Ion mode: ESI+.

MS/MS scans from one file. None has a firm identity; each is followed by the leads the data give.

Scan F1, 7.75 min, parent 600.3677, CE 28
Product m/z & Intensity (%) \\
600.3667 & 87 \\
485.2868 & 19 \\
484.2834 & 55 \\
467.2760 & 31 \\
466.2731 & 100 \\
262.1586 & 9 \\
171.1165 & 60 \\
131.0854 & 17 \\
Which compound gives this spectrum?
Low-mass fragments fit 171.1165 C13H15+, 131.0854 C10H11+.

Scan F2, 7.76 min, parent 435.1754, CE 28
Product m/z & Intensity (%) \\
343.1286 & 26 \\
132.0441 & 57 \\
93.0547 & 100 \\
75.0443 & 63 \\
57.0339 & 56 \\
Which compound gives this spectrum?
Ion formula probably C21H27N2O8+.
Ranked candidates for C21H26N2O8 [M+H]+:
  O=C(Nc1ccc(Cc2ccc(NC(=O)OCC(O)CO)cc2)cc1)OCC(O)CO (in silico) (18%)
  not listed (82%)
Fragment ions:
  57.0339: C3H5O+
  75.0443: C3H7O2+
  93.0547: C3H9O3+
  132.0441: C8H6NO+
  343.1286: C18H19N2O5+ loss of C3H8O3

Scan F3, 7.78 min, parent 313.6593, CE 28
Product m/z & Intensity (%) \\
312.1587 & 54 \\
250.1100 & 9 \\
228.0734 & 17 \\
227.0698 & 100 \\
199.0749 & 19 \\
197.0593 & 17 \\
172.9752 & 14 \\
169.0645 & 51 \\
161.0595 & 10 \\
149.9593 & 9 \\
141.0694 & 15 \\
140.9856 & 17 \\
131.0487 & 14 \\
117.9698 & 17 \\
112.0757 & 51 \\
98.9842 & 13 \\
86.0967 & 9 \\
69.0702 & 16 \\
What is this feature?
Low-mass fragments fit 112.0757 C6H10NO+, 86.0967 C5H12N+, 69.0702 C5H9+.

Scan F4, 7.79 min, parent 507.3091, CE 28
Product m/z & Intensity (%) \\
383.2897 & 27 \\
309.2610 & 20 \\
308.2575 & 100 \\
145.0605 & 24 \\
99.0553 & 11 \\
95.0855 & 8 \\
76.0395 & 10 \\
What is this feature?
Low-mass fragments fit 145.0605 C5H9N2O3+, 99.0553 C4H7N2O+, 95.0855 C7H11+, 76.0395 C2H6NO2+. Candidate ion formulas, none certain: C24H47N2O7S+ (100% of fragment height).

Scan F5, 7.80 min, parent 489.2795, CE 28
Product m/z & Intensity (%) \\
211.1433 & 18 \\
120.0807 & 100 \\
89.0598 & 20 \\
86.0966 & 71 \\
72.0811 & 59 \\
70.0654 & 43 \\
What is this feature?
Candidate ion formulas, none certain: C23H41N2O9+ (90% of fragment height). If C23H41N2O9+: main product ions: 211.1433 C11H19N2O2+, 120.0807 C8H10N+, 89.0598 C4H9O2+, 86.0966 C5H12N+, 72.0811 C4H10N+, 70.0654 C4H8N+.

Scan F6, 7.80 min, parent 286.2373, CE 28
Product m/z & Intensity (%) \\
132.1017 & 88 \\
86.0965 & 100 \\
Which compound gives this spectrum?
Tentatively 2-(decanoylamino)hexanoic acid, CCCCCCCCCC(=O)NC(CCCC)C(=O)O or a related isomer (C16H31NO3, [M+H]+). Likely class: Carboxylic acids and derivatives.
Ranked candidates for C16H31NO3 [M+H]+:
  Leu-C10:0, CCCCCCCCCC(=O)NC(CC(C)C)C(=O)O (30%)
  2-(decanoylamino)hexanoic acid, CCCCCCCCCC(=O)NC(CCCC)C(=O)O (4%)
  2-(decanoylamino)-3-methylpentanoic acid, CCCCCCCCCC(=O)NC(C(=O)O)C(C)CC (in silico) (3%)
  not listed (63%)
Fragment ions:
  86.0965: C5H12N+
  132.1017: C6H14NO2+ loss of C10H18O

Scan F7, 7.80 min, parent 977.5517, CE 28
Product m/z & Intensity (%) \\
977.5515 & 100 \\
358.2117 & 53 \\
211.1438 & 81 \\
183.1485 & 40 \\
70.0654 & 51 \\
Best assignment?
Ion formula probably C51H77N8O9S+.
Fragment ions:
  70.0654: C4H8N+
  183.1485: C10H19N2O+
  977.5515: C51H77N8O9S+ precursor

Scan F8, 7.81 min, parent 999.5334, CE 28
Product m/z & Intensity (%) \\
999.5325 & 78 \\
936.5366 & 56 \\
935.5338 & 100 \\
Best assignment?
Ion C51H76N8NaO9S+, likely [M+Na]+ of C51H76N8O9S; structure open. Likely class: Carboxylic acids and derivatives.
Ranked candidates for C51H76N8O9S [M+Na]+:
  CCC(C)C1N=C(O)C(Cc2ccccc2)N=C(O)C(CC(C)C)N=C(O)C2CCCN2C(=O)C(Cc2ccccc2)N=C(O)C(C(C)C)N=C(O)C(CC(C)C)N=C(O)C(CC[S+](C)[O-])N=C1O (43%)
  Cyclolinopeptide E, CCC(C)C1NC(=O)C(Cc2ccccc2)NC(=O)C(C(C)CC)NC(=O)C2CCCN2C(=O)C(Cc2ccccc2)NC(=O)C(C(C)C)NC(=O)C(C(C)CC)NC(=O)C(CC[S+](C)[O-])NC1=O (10%)
  not listed (47%)
Fragment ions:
  935.5338: C50H72N8NaO8+ loss of CH4OS
  999.5325: C51H76N8NaO9S+ precursor

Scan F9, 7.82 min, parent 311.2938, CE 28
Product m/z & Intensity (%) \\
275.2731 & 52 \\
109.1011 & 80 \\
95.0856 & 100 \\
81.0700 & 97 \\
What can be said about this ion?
Ion C20H39O2+, likely [M+H]+ of C20H38O2; structure open.
Ranked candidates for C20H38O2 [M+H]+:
  2-[(9Z,12Z)-octadeca-9,12-dienoxy]ethanol, CCCCCC=CCC=CCCCCCCCCOCCO (12%)
  icosa-11,14-diene-1,3-diol, CCCCCC=CCC=CCCCCCCCC(O)CCO (5%)
  not listed (83%)
Fragment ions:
  81.0700: C6H9+
  95.0856: C7H11+
  109.1011: C8H13+
  275.2731: C20H35+ loss of 2 H2O

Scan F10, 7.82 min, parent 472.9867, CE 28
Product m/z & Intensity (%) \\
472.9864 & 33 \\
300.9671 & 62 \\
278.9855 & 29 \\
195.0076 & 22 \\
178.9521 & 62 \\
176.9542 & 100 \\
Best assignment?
Likely inorganic or metal-containing ion.

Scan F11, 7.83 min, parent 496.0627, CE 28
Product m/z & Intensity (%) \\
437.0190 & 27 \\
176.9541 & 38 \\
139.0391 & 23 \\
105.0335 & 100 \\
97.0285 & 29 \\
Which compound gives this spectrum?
Low-mass fragments fit 139.0391 C7H7O3+, 97.0285 C5H5O2+.

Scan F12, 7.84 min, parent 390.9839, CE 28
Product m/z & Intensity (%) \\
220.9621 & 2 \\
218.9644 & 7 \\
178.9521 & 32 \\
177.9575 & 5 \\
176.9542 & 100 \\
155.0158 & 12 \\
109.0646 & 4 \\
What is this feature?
Likely inorganic or metal-containing ion.

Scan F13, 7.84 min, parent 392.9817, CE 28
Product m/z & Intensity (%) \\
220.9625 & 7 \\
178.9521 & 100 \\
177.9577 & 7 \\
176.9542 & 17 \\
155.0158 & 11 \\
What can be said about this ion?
Likely inorganic or metal-containing ion.

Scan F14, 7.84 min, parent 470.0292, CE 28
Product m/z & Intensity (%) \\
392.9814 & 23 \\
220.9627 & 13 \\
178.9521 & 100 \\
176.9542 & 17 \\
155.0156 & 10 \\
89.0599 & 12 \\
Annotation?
Likely inorganic or metal-containing ion.

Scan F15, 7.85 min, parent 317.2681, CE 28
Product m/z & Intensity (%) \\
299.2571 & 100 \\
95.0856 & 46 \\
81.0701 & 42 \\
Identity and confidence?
Ion C18H37O4+, likely [M+H]+ of C18H36O4; structure open.
Fragment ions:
  81.0701: C6H9+
  95.0856: C7H11+
  299.2571: C18H35O3+ loss of H2O
